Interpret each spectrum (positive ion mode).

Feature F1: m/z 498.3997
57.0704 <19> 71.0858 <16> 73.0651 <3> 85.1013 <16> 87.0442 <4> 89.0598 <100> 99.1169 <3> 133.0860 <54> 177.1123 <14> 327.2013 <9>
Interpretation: Peaks explained: 327.2013 C14H31O8+, 89.0598 C4H9O2+, 85.1013 C6H13+, 71.0858 C5H11+, 57.0704 C4H9+. Tentatively CCCCCCCCCCCOCCOCCOCCOCCOCCOCCOCCO or a related isomer (C25H52O8, [M+NH4]+). Likely class: Organooxygen compounds. Estimated probability 0.55. Retention time: 6.7 min.
Structure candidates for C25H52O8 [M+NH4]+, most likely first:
- 0.55 CCCCCCCCCCCOCCOCCOCCOCCOCCOCCOCCO
- 0.45 something else

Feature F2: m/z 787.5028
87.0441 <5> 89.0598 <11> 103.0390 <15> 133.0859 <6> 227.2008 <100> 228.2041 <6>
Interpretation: Fragments: 227.2008 C14H27O2+, 103.0390 C4H7O3+, 89.0598 C4H9O2+, 87.0441 C4H7O2+. Tentatively CCCCCCCCCCCC(=O)OCCOCCOCCOCCOCCOCCOCCOCCOCCOCCOCCOCCOCC(=O)O or a related isomer (C38H74O16, [M+H]+). Likely class: Carboxylic acids and derivatives. Estimated probability 0.56. Retention time: 6.7 min.
Structure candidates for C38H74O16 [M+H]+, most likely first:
- 0.56 CCCCCCCCCCCC(=O)OCCOCCOCCOCCOCCOCCOCCOCCOCCOCCOCCOCCOCC(=O)O
- 0.44 something else

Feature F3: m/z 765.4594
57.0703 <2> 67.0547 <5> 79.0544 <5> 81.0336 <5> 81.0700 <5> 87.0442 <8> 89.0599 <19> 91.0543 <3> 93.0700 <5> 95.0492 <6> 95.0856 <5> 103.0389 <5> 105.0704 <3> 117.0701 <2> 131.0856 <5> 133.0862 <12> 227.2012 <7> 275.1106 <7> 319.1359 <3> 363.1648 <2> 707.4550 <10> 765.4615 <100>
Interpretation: Tentatively CCCCCCCCCCCC(=O)OCCOCCOCCOCCOCCOCCOCCOCCOCCOCCOCCOCC(=O)O or a related isomer (C36H70O15, [M+Na]+). Likely class: Carboxylic acids and derivatives. Another ion of the same compound would help confirm this. Estimated probability 0.59. Retention time: 6.7 min.

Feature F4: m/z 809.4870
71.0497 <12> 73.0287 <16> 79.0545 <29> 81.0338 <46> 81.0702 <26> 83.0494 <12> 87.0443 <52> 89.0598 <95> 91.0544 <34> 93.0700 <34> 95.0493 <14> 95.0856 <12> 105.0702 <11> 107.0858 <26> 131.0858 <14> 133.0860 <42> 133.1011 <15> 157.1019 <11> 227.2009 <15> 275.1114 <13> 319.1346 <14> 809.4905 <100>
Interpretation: Tentatively CCCCCCCCCCCC(=O)OCCOCCOCCOCCOCCOCCOCCOCCOCCOCCOCCOCCOCC(=O)O or a related isomer (C38H74O16, [M+Na]+). Likely class: Carboxylic acids and derivatives. Another ion of the same compound would help confirm this. Estimated probability 0.51. Retention time: 6.7 min.

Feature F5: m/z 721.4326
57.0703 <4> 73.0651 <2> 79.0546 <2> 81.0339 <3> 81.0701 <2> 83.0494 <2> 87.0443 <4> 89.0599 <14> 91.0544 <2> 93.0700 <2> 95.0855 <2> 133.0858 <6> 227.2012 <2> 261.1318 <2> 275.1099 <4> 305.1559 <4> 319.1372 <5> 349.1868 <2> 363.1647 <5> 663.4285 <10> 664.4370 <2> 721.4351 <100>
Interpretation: Assigned ions: 663.4285 C32H64NaO12+, 363.1647 C16H27O9+, 319.1372 C12H24NaO8+, 275.1099 C10H20NaO7+, 89.0599 C4H9O2+, 87.0443 C4H7O2+. Tentatively CCCCCCCCCCCC(=O)OCCOCCOCCOCCOCCOCCOCCOCCOCCOCCOCC(=O)O or a related isomer (C34H66O14, [M+Na]+). Estimated probability 0.70. Retention time: 6.7 min.
Structure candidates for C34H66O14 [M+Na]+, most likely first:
- 0.70 CCCCCCCCCCCC(=O)OCCOCCOCCOCCOCCOCCOCCOCCOCCOCCOCC(=O)O
- 0.30 something else

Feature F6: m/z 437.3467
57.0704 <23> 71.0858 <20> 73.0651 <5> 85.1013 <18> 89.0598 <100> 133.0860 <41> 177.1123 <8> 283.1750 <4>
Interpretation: Fragments: 89.0598 C4H9O2+, 85.1013 C6H13+, 71.0858 C5H11+, 57.0704 C4H9+. Tentatively CCCCCCCCCCCOCCOCCOCCOCCOCCOCCO or a related isomer (C23H48O7, [M+H]+). Likely class: Organooxygen compounds. Estimated probability 0.60. Retention time: 6.7 min.
Structure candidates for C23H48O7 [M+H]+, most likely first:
- 0.60 CCCCCCCCCCCOCCOCCOCCOCCOCCOCCO
- 0.40 something else

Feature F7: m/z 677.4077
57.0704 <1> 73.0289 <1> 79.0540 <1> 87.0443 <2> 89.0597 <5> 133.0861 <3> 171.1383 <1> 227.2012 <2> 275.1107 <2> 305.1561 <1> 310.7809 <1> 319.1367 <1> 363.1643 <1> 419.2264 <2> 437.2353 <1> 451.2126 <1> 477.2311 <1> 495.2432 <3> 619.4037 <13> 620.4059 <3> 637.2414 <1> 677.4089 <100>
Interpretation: Fragments: 477.2311 C20H38NaO11+, 437.2353 C18H38NaO10+, 275.1107 C10H20NaO7+, 227.2012 C14H27O2+, 89.0597 C4H9O2+, 87.0443 C4H7O2+. [M+Na]+ of C32H62O13; probably CCCCCCCCCCCC(=O)OCCOCCOCCOCCOCCOCCOCCOCCOCCOCC(=O)O or a near isomer. Estimated probability 0.74. Retention time: 6.7 min.
Structure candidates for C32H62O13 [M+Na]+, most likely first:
- 0.74 CCCCCCCCCCCC(=O)OCCOCCOCCOCCOCCOCCOCCOCCOCCOCC(=O)O
- 0.26 something else

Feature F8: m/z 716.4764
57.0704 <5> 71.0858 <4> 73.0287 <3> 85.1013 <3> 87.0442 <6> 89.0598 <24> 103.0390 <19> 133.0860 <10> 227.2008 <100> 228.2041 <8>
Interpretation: Fragment formulas: 227.2008 C14H27O2+, 103.0390 C4H7O3+, 89.0598 C4H9O2+. Tentatively CCCCCCCCCCCC(=O)OCCOCCOCCOCCOCCOCCOCCOCCOCCOCCOCC(=O)O or a related isomer (C34H66O14, [M+NH4]+). Likely class: Carboxylic acids and derivatives. Estimated probability 0.64. Retention time: 6.7 min.
Structure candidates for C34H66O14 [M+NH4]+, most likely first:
- 0.64 CCCCCCCCCCCC(=O)OCCOCCOCCOCCOCCOCCOCCOCCOCCOCCOCC(=O)O
- 0.36 something else

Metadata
Organism: Homo sapiens
Acquired on: Q Exactive
Material: feces
Swab type: S1
Method: C18 RP-UHPLC Q Exactive positive
Extract: 50% ethanol
Title: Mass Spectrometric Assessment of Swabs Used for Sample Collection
